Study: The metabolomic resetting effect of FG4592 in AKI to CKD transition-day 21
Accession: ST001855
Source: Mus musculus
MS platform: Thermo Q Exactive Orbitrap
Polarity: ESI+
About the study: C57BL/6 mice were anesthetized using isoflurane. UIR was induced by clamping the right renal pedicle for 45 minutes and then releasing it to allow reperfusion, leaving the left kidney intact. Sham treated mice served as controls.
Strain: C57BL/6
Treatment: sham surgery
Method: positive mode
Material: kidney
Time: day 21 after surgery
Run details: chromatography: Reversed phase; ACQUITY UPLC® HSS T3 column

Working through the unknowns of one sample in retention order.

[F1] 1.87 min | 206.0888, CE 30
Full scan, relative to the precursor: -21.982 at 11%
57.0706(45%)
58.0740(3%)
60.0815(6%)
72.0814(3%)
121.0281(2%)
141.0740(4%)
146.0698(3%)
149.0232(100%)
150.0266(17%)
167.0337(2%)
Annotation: Ion C12H13O3+, likely [M+H-H2O]+ of C12H14O4; structure open. What was isolated is the M+1 isotope of that ion.

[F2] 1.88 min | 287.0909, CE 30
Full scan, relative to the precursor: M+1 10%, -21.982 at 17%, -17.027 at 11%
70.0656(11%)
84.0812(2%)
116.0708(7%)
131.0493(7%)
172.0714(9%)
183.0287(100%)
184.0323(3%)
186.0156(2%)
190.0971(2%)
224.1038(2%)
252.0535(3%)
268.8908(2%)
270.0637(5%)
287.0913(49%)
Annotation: Small ions: 172.0714 C6H10N3O3+, 116.0708 C5H10NO2+, 70.0656 C4H8N+. No formula scored well. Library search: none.

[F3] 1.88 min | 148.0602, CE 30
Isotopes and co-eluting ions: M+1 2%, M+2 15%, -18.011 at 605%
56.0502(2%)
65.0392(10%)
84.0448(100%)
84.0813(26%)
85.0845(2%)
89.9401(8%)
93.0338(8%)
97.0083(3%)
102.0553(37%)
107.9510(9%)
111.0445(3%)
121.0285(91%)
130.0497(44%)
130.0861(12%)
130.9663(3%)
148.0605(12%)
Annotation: Mass differences fit H2O to 130.0497, CH2O2 to 102.0553, CH2O2 + H2O to 84.0448. [M+H]+ of C5H9NO4, probably glutamic acid, NC(CCC(=O)O)C(=O)O. A better scan would help confirm this.
Candidates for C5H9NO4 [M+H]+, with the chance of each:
glutamic acid, NC(CCC(=O)O)C(=O)O, p=83%
other, p=17%

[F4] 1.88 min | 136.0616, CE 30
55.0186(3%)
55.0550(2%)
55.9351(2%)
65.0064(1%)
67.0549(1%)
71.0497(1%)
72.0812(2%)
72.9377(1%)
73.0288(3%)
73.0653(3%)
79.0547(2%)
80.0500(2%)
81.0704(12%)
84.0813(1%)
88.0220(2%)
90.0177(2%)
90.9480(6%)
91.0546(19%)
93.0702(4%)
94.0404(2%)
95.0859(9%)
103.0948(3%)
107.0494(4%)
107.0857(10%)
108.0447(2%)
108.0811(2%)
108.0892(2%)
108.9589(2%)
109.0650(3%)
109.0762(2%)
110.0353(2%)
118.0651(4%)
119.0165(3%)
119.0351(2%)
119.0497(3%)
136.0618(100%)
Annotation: Ion formula probably C5H6N5+. The spectrum may be mixed.

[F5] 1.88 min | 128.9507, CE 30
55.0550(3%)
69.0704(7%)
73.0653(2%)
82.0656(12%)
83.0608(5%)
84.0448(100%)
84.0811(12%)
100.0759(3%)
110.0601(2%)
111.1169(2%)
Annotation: No formula scored well. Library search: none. The spectrum may be mixed.

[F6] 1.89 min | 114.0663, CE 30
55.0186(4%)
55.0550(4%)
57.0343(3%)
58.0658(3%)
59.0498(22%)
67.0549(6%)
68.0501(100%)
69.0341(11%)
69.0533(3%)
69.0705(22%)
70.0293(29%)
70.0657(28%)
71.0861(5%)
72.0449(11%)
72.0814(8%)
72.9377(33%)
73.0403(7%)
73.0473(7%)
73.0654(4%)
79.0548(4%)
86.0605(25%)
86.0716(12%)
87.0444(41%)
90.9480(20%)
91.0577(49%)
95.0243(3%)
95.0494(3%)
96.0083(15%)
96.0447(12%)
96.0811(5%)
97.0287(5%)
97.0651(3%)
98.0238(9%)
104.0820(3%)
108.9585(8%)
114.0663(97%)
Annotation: Ion formula probably C4H8N3O+. This spectrum alone may not be enough to confirm it. The spectrum may be mixed.

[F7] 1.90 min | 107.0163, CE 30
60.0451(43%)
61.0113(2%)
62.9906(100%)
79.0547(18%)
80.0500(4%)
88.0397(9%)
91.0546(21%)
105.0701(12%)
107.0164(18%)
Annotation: No formula scored well. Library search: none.

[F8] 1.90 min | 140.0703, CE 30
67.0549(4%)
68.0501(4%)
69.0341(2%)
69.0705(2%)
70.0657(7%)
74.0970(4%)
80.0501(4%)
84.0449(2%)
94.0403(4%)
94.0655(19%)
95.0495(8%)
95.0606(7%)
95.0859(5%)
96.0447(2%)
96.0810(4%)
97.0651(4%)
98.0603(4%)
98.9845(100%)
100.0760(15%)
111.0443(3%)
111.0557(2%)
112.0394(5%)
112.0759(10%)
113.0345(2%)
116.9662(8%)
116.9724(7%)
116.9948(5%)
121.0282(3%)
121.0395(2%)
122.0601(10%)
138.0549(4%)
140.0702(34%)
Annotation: Assigned ions: 122.0601 C7H8NO+, 112.0759 C6H10NO+, 95.0495 C6H7O+, 94.0655 C6H8N+. Ion C7H10NO2+, likely [M+H]+ of C7H9NO2; structure open. Some main peaks are unassigned, so the spectrum may be mixed. The spectrum may be mixed.

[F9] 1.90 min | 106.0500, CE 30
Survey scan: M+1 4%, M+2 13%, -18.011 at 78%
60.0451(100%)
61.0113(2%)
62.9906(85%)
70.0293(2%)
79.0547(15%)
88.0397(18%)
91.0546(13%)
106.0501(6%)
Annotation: Mass differences fit H2O to 88.0397, CH2O2 to 60.0451. Assigned ions: 88.0397 C3H6NO2+, 60.0451 C2H6NO+. [M+H]+ of C3H7NO3, probably SERINE, NC(CO)C(=O)O. Likely class: Carboxylic acids and derivatives.
Candidates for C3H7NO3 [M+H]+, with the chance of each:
SERINE, NC(CO)C(=O)O, p=81%
other, p=19%

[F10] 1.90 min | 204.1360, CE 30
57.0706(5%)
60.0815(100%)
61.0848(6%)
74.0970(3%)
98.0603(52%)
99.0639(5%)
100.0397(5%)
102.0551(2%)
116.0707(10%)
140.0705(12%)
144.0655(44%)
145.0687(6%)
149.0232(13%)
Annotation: Small ions: 144.0655 C6H10NO3+, 116.0707 C5H10NO2+, 100.0397 C4H6NO2+, 98.0603 C5H8NO+, 60.0815 C3H10N+. No formula scored well. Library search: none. The spectrum may be mixed.

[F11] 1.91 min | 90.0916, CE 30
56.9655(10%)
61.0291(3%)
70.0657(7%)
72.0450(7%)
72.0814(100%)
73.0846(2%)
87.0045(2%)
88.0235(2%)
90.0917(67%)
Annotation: Mass differences fit H2O to 72.0814. Tentatively Dimethylethanolamine, CN(C)CCO (C4H11NO, [M+H]+). The spectrum may be mixed.
Candidates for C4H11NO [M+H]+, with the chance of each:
Dimethylethanolamine, CN(C)CCO, p=57%
other, p=43%

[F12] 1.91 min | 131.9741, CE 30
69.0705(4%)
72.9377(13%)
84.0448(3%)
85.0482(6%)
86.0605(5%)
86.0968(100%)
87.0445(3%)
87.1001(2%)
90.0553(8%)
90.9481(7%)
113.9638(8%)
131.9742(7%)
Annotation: Likely iron adduct ion: FeC2H6NO2+. The spectrum may be mixed.

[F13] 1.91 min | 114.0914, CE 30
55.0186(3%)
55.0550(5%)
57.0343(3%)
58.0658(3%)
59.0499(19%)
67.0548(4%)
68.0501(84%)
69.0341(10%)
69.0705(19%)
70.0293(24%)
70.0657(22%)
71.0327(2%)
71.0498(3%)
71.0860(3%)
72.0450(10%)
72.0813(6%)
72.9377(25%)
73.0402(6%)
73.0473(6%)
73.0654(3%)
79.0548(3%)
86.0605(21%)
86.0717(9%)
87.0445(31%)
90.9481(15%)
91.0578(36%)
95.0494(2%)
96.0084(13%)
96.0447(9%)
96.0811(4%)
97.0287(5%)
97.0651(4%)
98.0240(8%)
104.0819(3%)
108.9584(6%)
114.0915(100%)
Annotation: Mass differences fit C2H6O to 68.0501. Ion C6H12NO+, likely [M+H]+ of C6H11NO; structure open. The spectrum may be mixed.
Candidates, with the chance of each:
Caprolactam, OC1=NCCCCC1 as [M+H]+, p=25%
Aminocaproic acid, NCCCCCC(=O)O as [M+H-H2O]+, p=4%
other, p=71%

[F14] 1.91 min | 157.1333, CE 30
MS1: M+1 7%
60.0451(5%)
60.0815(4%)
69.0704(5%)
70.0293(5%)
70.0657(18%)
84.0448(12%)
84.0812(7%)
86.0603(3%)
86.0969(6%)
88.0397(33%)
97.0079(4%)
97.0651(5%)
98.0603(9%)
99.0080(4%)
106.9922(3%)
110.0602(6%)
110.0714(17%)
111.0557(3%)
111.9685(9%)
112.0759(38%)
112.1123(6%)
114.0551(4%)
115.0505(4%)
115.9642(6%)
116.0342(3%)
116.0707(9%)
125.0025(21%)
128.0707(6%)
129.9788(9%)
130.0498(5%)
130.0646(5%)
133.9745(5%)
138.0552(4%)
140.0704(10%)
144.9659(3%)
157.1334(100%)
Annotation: Mass differences fit CH3NO to 112.1123, C2H7N to 112.0759, C3H9N to 98.0603. Fragments: 112.0759 C6H10NO+, 70.0657 C4H8N+. Ion formula probably C8H17N2O+.

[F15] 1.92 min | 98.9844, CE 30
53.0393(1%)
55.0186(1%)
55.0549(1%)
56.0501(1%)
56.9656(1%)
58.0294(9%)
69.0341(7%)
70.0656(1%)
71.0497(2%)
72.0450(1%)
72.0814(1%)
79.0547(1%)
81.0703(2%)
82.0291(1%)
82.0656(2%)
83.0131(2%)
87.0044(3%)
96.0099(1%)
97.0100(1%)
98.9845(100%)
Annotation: No formula scored well. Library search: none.

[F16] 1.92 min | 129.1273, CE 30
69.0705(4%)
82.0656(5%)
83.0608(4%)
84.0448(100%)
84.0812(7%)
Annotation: Ion formula probably C8H17O+. Some main peaks are unassigned, so the spectrum may be mixed. The spectrum may be mixed.
